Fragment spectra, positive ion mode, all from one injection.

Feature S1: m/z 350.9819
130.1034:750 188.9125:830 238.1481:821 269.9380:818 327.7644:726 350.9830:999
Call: Likely inorganic or metal-containing ion. Estimated probability 0.65. The spectrum may be mixed. Retention time: 24.1 min. Collision energy 21.

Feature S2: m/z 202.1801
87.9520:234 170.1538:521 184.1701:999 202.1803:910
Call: Mass differences fit H2O to 184.1701, CH4O to 170.1538. Likely formula C11H23NO2 ([M+H]+, ion C11H24NO2+). Estimated probability 0.75. Retention time: 24.2 min. Collision energy 21.

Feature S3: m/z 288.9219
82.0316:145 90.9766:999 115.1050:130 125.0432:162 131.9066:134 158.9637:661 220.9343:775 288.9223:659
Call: Likely inorganic or metal-containing ion. This scan alone may not settle the call. Estimated probability 0.78. Retention time: 24.2 min. Collision energy 21.

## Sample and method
Source: Homo sapiens; human cytomegalovirus
MS platform: Thermo Orbitrap Exploris 240
Study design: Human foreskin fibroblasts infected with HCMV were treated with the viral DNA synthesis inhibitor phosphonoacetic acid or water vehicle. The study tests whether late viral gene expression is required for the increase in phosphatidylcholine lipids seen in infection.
Sample: treatment: HCMV infection with phosphonoacetic acid; time: 72 hours post infection; material: cultured primary fibroblast cells; strain: primary human foreskin fibroblasts (HFF); dose: 100 ug/mL; method: positive mode, reversed phase C18
Study: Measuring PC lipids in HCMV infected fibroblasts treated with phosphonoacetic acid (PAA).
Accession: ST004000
